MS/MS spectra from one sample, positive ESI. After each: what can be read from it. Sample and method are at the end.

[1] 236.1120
(57.0340, 4) (57.0705, 5) [C4H9+] (59.0497, 5) [C3H7O+] (74.0969, 6) (82.0081, 3) (89.0600, 9) [C4H9O2+] (95.0858, 4) (101.0598, 31) [C5H9O2+] (105.0343, 6) [C7H5O+] (113.0597, 5) [C6H9O2+] (117.0548, 9) [C5H9O3+] (128.0026, 4) (150.9897, 6) (159.0646, 100) [C7H11O4+] (200.9770, 4) (218.1094, 7)
Call: Likely triacetin, CC(=O)OCC(COC(C)=O)OC(C)=O (C9H14O6, [M+NH4]+). Likely class: Carboxylic acids and derivatives. Elutes at 8.8 min.
Candidates for C9H14O6 [M+NH4]+, with the chance of each: triacetin, CC(=O)OCC(COC(C)=O)OC(C)=O: 72%; 1,1-diacetyloxypropan-2-yl acetate, CC(=O)OC(C)C(OC(C)=O)OC(C)=O: 6%; none of these: 22%

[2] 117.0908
(56.0307, 5) (57.0739, 4) (58.0656, 24) (59.0497, 100) [C3H7O+] (59.0735, 9) (69.0336, 8) [C4H5O+] (71.0495, 5) [C4H7O+] (71.0690, 7) (72.0448, 33) (72.0811, 20) (73.0288, 5) [C3H5O2+] (73.0652, 21) [C4H9O+] (75.0263, 26) (80.0630, 5) (89.0600, 63) [C4H9O2+] (89.0791, 39) (93.0367, 8) (99.0441, 5) (100.0394, 6) (100.1121, 32) (117.0907, 30) [C6H13O2+ precursor]
Call: Best ion formula, uncertain: C6H13O2+. Elutes at 8.8 min.

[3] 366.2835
(61.0290, 8) [C2H5O2+] (67.0549, 3) (69.0341, 19) [C4H5O+] (81.0339, 3) (81.0705, 7) [C6H9+] (85.0288, 100) [C4H5O2+] (88.0759, 4) (95.0860, 6) [C7H11+] (97.0286, 23) [C5H5O2+] (109.0285, 11) [C6H5O2+] (127.0388, 18) [C6H7O3+] (145.0493, 12) [C6H9O4+] (151.1483, 3) (303.1581, 4) (321.1686, 16)
Call: [M+NH4]+ of C18H36O6; probably Lauryl glucoside, CCCCCCCCCCCCOC1OC(CO)C(O)C(O)C1O or a near isomer. Likely class: Fatty Acyls. Elutes at 8.9 min.
Candidates for C18H36O6 [M+NH4]+, with the chance of each: Lauryl glucoside, CCCCCCCCCCCCOC1OC(CO)C(O)C(O)C1O: 73%; none of these: 27%

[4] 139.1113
(55.0548, 5) [C4H7+] (56.9655, 100) (57.9353, 6) (67.0548, 8) [C5H7+] (68.9974, 4) (69.0705, 35) [C5H9+] (76.8974, 4) (79.0546, 8) [C6H7+] (81.0701, 24) [C6H9+] (83.0495, 77) [C5H7O+] (93.0700, 43) [C7H9+] (95.0856, 21) [C7H11+] (97.0650, 22) [C6H9O+] (98.9617, 41) (98.9843, 13) (111.0807, 6) [C7H11O+] (116.9715, 44) (120.9307, 5) (121.0395, 11) (121.0648, 6) (121.1006, 54) [C9H13+] (139.1114, 81) [C9H15O+ precursor]
Call: Composition C9H15O+; not identified further. Elutes at 8.8 min.

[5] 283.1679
(56.9563, 6) (70.9809, 7) (89.0328, 6) (93.0000, 7) (107.0492, 100) [C7H7O+] (114.0913, 7)
Call: Best ion formula, uncertain: C19H23O2+. Elutes at 8.9 min.

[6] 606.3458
(66.0450, 4) (82.0113, 4) (83.0859, 7) [C6H11+] (97.1015, 7) [C7H13+] (98.0542, 3) (111.0804, 6) [C7H11O+] (118.0384, 4) (125.0958, 19) [C8H13O+] (129.0917, 4) [C7H13O2+] (153.0913, 5) [C9H13O2+] (157.0854, 18) [C8H13O3+] (171.1005, 38) [C9H15O3+] (175.0967, 5) [C8H15O4+] (189.1121, 25) [C9H17O4+] (213.1114, 47) [C11H17O4+] (227.1271, 100) [C12H19O4+] (231.1213, 5) [C11H19O5+] (245.1381, 18) [C12H21O5+] (320.8125, 5) (365.1898, 6) (383.2029, 32) (397.2208, 21) [C21H33O7+] (401.2161, 17) [C20H33O8+] (415.2328, 5) [C21H35O8+]
Call: Best ion formula, uncertain: C29H52NO12+. Elutes at 9.0 min.

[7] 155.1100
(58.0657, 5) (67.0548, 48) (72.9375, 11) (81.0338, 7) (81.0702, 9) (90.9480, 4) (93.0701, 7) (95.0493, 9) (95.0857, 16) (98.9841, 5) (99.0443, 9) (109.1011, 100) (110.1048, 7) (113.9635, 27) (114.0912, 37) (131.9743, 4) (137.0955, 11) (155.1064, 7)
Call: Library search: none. No confident formula. Elutes at 8.8 min.

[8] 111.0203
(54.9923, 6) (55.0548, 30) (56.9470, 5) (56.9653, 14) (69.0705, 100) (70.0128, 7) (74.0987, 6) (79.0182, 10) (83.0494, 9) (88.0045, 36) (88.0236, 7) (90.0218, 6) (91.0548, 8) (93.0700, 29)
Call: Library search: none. No confident formula. Elutes at 8.9 min.

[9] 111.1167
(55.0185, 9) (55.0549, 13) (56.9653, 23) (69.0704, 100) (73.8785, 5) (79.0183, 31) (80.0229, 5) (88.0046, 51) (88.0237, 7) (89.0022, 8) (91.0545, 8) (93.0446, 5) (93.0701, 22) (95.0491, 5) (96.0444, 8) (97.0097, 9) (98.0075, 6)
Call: Composition C8H15+; not identified further. Possibly formed in the source. Elutes at 8.9 min.

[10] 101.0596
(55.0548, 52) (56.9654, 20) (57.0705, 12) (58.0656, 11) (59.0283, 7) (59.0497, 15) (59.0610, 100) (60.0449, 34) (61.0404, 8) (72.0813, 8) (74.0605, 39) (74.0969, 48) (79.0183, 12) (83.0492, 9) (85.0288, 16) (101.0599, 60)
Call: Composition C5H9O2+; not identified further. Much of the strong signal is not assigned to this ion. Elutes at 8.8 min.

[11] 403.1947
(81.0702, 25) [C6H9+] (83.0860, 8) [C6H11+] (85.0288, 11) [C4H5O2+] (95.0857, 26) [C7H11+] (97.1014, 13) [C7H13+] (109.1011, 11) [C8H13+] (111.0074, 11) [C5H3O3+] (113.0231, 17) [C5H5O3+] (127.0022, 20) [C5H3O4+] (139.0021, 12) (141.0177, 61) [C6H5O4+] (145.0123, 11) [C5H5O5+] (151.0026, 8) (151.1482, 9) [C11H19+] (154.9975, 9) (157.0130, 8) [C6H5O5+] (169.0125, 65) [C7H5O5+] (171.0279, 30) [C7H7O5+] (173.0077, 15) [C6H5O6+] (178.9968, 17) (187.0230, 72) [C7H7O6+] (194.9913, 15) (197.0072, 65) [C8H5O6+] (213.0028, 14) [C8H5O7+] (215.0177, 100) [C8H7O7+] (233.0281, 48) [C8H9O8+] (303.1554, 11) (321.1681, 31) [C18H25O5+]
Call: Best ion formula, uncertain: C19H31O9+. Another ion of the same compound would help confirm this. Elutes at 8.9 min.

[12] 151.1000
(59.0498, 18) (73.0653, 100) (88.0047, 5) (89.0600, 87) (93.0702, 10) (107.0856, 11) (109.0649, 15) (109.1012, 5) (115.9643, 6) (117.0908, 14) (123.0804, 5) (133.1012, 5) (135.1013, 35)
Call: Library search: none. No confident formula. By mass alone: 107.0856 C8H11+, 93.0702 C7H9+. Elutes at 8.8 min.

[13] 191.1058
(57.0705, 6) [C4H9+] (59.0497, 60) [C3H7O+] (91.0545, 3) (99.0441, 3) (101.0599, 6) [C5H9O2+] (105.0701, 4) [C8H9+] (110.0088, 6) (117.0699, 5) [C9H9+] (119.0490, 23) [C8H7O+] (128.0186, 4) (131.0852, 50) [C10H11+] (145.1005, 89) [C11H13+] (146.1049, 4) (149.0226, 74) (149.0952, 5) [C10H13O+] (150.0261, 100) (173.0954, 50) [C12H13O+] (191.1057, 6) [C12H15O2+ precursor]
Call: Composition C12H15O2+; not identified further. Elutes at 8.9 min.

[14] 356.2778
(70.9859, 5) (87.0444, 6) [C4H7O2+] (101.9192, 5) (107.0854, 6) [C8H11+] (109.0655, 6) [C7H9O+] (125.0960, 6) [C8H13O+] (127.0087, 8) (141.1176, 6) (159.1175, 6) [C12H15+] (159.9820, 7) (161.0959, 94) [C11H13O+] (176.1198, 36) [C12H16O+•] (177.0905, 55) [C11H13O2+] (187.0751, 29) (189.9393, 6) (206.9411, 15) (207.9487, 10) (249.1841, 100) (250.1881, 11)
Call: Likely formula C20H34O4 ([M+NH4]+, ion C20H38NO4+). Elutes at 8.8 min.
Candidates for C20H34O4 [M+NH4]+, with the chance of each: 1,4-bis(2-tert-butylperoxypropan-2-yl)benzene, CC(C)(C)OOC(C)(C)c1ccc(C(C)(C)OOC(C)(C)C)cc1: 33%; none of these: 67%

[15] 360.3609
(58.0658, 9) [C3H8N+] (79.0537, 5) [C6H7+] (85.0287, 7) (91.0547, 28) [C7H7+] (95.0857, 6) [C7H11+] (105.0338, 6) (119.0858, 7) [C9H11+] (135.0807, 5) (141.1633, 5) [C10H21+] (163.0756, 34) (268.2997, 27) [C18H38N+] (360.3598, 100) [C25H46N+ precursor]
Call: [M]+ of C25H46N: Cetalkonium, CCCCCCCCCCCCCCCC[N+](C)(C)Cc1ccccc1, or an isomer much like it. Likely class: Benzene and substituted derivatives. Elutes at 8.8 min.
Candidates for C25H46N [M]+, with the chance of each: Cetalkonium, CCCCCCCCCCCCCCCC[N+](C)(C)Cc1ccccc1: 95%; none of these: 5%

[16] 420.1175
(81.0704, 11) [C6H9+] (95.0858, 18) (97.1015, 5) (108.0448, 10) [C6H6NO+] (109.1016, 9) (127.0027, 13) [C5H3O4+] (141.0179, 35) [C6H5O4+] (151.1482, 11) (169.0126, 31) [C7H5O5+] (171.0281, 25) [C7H7O5+] (173.0082, 6) [C6H5O6+] (178.9975, 5) (187.0231, 53) [C7H7O6+] (197.0073, 55) [C8H5O6+] (197.0448, 6) [C9H9O5+] (213.0032, 6) (215.0180, 96) [C6H5N3O6+•] (231.0140, 16) (233.0286, 100) (303.1584, 12) (321.1677, 56) (328.0705, 6) [C19H10N3O3+] (332.1013, 5) [C19H14N3O3+] (356.0656, 23) (360.0960, 31) [C20H14N3O4+] (367.1743, 14) (388.0921, 36) [C21H14N3O5+] (389.0929, 5)
Call: Likely formula C22H17N3O6 ([M+H]+, ion C22H18N3O6+). A better scan would help confirm this. Elutes at 8.9 min.

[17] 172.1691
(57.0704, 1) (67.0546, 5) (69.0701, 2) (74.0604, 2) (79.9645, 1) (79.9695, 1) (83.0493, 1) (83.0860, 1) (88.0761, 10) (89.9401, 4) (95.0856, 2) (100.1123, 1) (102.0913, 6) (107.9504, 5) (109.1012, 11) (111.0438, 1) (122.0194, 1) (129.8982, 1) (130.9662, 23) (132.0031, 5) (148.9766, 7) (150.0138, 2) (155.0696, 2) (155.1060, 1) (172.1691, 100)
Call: Likely formula C10H21NO ([M+H]+, ion C10H22NO+). Elutes at 8.9 min.

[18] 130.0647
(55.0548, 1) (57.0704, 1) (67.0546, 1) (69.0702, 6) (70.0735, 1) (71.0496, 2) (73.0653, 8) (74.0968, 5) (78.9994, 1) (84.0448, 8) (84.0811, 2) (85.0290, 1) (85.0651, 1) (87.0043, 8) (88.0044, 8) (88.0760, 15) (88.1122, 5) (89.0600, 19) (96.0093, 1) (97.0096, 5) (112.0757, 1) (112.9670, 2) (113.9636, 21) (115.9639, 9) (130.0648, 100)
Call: Best ion formula, uncertain: C9H8N+. The call may need more than this one scan. Elutes at 8.8 min.

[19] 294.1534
(105.0185, 4) [C3H5O4+] (115.0389, 16) [C5H7O3+] (129.0179, 15) [C5H5O4+] (133.0490, 7) [C5H9O4+] (157.0490, 100) [C7H9O4+] (158.0530, 4)
Call: Likely Triethyl citrate, CCOC(=O)CC(O)(CC(=O)OCC)C(=O)OCC (C12H20O7, [M+NH4]+). Likely class: Carboxylic acids and derivatives. Elutes at 8.9 min.
Candidates for C12H20O7 [M+NH4]+, with the chance of each: Triethyl citrate, CCOC(=O)CC(O)(CC(=O)OCC)C(=O)OCC: 88%; none of these: 12%

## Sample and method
Listed for the study as a whole: Bacteria, Fungi
Mass spectrometer: Q Exactive Plus
Setting: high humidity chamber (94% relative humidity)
Material: building material coupon swab
Project: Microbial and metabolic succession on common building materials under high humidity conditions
Tags: metabolomics, built environment
